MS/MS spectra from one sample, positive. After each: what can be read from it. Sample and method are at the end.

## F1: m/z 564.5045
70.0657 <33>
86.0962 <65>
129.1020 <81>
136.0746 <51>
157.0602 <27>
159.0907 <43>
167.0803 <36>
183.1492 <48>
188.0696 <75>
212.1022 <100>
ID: By mass alone: 86.0962 C5H12N+, 70.0657 C4H8N+. Retention time: 4.0 min.

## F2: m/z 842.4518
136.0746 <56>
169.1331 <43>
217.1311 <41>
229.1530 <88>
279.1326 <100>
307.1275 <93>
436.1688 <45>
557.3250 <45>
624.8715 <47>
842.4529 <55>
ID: Unassigned. Retention time: 4.3 min.

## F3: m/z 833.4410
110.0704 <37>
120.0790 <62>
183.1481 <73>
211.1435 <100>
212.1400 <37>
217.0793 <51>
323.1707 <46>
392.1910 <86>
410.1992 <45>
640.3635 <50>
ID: Unassigned. Retention time: 5.1 min.

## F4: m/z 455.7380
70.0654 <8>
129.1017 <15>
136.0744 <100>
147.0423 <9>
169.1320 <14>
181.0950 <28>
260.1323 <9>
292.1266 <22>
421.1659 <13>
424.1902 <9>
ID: By mass alone: 70.0654 C4H8N+. Retention time: 4.3 min.

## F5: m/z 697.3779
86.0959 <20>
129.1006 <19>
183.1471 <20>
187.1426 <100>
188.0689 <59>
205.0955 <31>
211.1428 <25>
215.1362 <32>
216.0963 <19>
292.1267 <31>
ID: By mass alone: 86.0959 C5H12N+. Retention time: 4.8 min.

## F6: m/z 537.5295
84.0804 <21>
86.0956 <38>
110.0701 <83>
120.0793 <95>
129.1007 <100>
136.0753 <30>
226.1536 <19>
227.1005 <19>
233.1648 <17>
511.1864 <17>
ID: By mass alone: 86.0956 C5H12N+, 84.0804 C5H10N+. Retention time: 3.9 min.

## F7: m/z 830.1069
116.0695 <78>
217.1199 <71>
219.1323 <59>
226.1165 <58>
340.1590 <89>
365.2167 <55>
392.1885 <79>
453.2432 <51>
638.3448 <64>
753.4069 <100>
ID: By mass alone: 116.0695 C5H10NO2+. Retention time: 4.3 min.

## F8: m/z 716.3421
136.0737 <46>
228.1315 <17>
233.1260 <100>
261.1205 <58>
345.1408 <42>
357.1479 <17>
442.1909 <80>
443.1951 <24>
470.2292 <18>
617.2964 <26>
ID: No confident match or formula. Retention time: 4.0 min.

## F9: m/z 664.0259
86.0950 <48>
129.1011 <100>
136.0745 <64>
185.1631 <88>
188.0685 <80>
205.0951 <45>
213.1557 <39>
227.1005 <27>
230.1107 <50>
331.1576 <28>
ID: By mass alone: 86.0950 C5H12N+. Retention time: 3.8 min.

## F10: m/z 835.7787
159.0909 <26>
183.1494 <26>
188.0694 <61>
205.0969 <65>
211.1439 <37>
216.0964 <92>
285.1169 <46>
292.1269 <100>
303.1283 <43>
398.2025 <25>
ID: Unassigned. Retention time: 4.8 min.

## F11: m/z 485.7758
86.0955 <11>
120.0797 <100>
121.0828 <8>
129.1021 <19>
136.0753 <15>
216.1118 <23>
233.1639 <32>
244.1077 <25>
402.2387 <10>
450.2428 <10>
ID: By mass alone: 86.0955 C5H12N+. Retention time: 4.2 min.

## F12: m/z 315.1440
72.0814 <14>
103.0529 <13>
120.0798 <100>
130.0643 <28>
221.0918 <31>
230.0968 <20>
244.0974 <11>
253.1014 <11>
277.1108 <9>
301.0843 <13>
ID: Ranked ion formulas (unconfirmed): C16H19N4O3+ (70% of fragment height). By mass alone: 72.0814 C4H10N+. Retention time: 4.1 min.

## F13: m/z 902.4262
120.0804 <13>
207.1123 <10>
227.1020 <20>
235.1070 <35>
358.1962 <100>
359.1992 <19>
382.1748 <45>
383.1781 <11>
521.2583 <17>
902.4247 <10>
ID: Ion C46H60N7O12+, likely [M+H]+ of C46H59N7O12; structure open. This scan alone may not settle the call. Retention time: 3.9 min.
Peak assignments: m/z 207.1123 C11H15N2O2+; m/z 235.1070 C12H15N2O3+; m/z 902.4247 precursor
Possible structures for C46H59N7O12 [M+H]+ (probability): CC(C)CC(NC(=O)C(CCC(=O)O)NC(=O)C1CCCN1C(=O)C(Cc1ccc(O)cc1)NC(=O)C(Cc1ccccc1)NC(=O)C(Cc1ccc(O)cc1)NC(=O)C(C)N)C(=O)O: 0.32; not listed: 0.68

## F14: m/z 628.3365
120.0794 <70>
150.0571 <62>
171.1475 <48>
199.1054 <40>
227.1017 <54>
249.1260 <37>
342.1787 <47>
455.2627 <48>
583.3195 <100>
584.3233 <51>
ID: Neutral losses: CH3NO to 583.3195. Retention time: 4.2 min.

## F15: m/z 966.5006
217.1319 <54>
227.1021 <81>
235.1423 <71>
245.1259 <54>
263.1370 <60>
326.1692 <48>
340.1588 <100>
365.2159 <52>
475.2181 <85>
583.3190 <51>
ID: Unknown. Retention time: 4.9 min.

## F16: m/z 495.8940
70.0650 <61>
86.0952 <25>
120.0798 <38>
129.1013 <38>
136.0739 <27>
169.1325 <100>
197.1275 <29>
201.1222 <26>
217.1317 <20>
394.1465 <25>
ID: By mass alone: 86.0952 C5H12N+, 70.0650 C4H8N+. Retention time: 3.9 min.

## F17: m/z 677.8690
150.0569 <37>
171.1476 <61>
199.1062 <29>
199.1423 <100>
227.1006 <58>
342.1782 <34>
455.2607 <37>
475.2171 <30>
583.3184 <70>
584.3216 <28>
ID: No confident match or formula. Retention time: 4.4 min.

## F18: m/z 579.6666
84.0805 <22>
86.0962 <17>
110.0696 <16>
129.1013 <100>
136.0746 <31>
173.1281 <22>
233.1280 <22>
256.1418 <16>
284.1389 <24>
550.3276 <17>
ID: By mass alone: 86.0962 C5H12N+, 84.0805 C5H10N+. Retention time: 5.1 min.

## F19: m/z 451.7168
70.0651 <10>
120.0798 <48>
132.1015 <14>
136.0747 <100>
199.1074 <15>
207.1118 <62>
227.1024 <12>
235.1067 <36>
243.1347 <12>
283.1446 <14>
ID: By mass alone: 70.0651 C4H8N+. Retention time: 4.0 min.

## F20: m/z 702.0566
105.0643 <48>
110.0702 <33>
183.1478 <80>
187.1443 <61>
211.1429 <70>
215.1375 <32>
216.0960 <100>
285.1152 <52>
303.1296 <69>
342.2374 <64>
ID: By mass alone: 105.0643 C3H9N2O2+. Retention time: 4.8 min.

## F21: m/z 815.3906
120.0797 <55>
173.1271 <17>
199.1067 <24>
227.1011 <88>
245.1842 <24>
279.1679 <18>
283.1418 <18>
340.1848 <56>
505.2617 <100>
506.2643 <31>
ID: [M+H]+ of C43H54N6O10; a weak lead is CC(C)CC(NC(=O)C(CCC(=O)O)NC(=O)C1CCCN1C(=O)C(Cc1ccc(O)cc1)NC(=O)C(N)Cc1ccccc1)C(=O)NC(Cc1ccccc1)C(=O)O or something close to it. Retention time: 4.2 min.
Peak assignments: m/z 173.1271 C8H17N2O2+; m/z 199.1067 C9H15N2O3+; m/z 245.1842 C12H25N2O3+
Possible structures for C43H54N6O10 [M+H]+ (probability): CC(C)CC(NC(=O)C(CCC(=O)O)NC(=O)C1CCCN1C(=O)C(Cc1ccc(O)cc1)NC(=O)C(N)Cc1ccccc1)C(=O)NC(Cc1ccccc1)C(=O)O: 0.36; not listed: 0.64

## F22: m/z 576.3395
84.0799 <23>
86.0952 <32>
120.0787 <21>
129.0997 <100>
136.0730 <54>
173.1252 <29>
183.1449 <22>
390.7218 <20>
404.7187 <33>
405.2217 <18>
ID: By mass alone: 86.0952 C5H12N+, 84.0799 C5H10N+. Retention time: 4.1 min.

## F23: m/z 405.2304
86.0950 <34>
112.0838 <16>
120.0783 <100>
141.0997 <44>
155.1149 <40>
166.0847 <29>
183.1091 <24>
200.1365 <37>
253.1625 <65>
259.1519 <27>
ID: By mass alone: 86.0950 C5H12N+. Retention time: 4.1 min.

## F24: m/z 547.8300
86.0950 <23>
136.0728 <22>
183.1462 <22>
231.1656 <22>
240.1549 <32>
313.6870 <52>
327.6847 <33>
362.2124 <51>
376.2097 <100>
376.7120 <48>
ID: By mass alone: 86.0950 C5H12N+. Retention time: 4.1 min.

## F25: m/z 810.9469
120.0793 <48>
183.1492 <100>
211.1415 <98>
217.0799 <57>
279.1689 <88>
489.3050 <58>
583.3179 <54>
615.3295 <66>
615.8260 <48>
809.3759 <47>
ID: Unassigned. Retention time: 4.8 min.

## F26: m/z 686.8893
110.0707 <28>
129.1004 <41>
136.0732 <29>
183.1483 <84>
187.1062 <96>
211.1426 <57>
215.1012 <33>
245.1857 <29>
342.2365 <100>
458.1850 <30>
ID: No annotation. Retention time: 4.6 min.

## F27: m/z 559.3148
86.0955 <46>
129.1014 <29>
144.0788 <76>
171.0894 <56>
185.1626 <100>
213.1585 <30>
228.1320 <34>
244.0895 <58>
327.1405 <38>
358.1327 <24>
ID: By mass alone: 86.0955 C5H12N+. Retention time: 3.8 min.

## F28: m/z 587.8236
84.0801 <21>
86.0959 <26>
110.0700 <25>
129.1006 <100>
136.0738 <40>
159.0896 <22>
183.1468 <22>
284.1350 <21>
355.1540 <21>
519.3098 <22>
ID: By mass alone: 86.0959 C5H12N+, 84.0801 C5H10N+. Retention time: 4.0 min.

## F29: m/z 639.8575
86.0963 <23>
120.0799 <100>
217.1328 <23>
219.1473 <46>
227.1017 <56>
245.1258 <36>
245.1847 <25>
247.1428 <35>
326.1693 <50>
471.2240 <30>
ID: By mass alone: 86.0963 C5H12N+. Retention time: 5.1 min.

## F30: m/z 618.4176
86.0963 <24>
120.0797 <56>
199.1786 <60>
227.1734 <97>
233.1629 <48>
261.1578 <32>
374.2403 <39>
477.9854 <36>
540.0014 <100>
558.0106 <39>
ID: Ion formula probably C32H60NO10+. The call may need more than this one scan. Much of the strong signal is not assigned to this ion. Retention time: 4.8 min.

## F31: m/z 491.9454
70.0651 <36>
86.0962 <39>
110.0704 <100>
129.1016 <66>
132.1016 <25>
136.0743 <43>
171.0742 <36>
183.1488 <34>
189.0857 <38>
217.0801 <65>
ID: By mass alone: 86.0962 C5H12N+, 70.0651 C4H8N+. Retention time: 4.5 min.

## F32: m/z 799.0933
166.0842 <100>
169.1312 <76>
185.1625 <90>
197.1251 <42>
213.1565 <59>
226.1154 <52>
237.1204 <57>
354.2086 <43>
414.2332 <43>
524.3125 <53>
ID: No annotation. Retention time: 3.8 min.

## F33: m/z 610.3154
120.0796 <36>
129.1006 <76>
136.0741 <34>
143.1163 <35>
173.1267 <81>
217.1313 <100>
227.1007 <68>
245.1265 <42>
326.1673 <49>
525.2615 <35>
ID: No confident match or formula. Retention time: 3.7 min.

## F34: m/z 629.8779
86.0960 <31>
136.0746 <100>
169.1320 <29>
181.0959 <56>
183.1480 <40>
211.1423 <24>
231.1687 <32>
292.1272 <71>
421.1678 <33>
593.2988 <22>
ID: By mass alone: 86.0960 C5H12N+. Retention time: 4.4 min.

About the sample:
Organism: Mus musculus
Mass spectrometer: impact
Method: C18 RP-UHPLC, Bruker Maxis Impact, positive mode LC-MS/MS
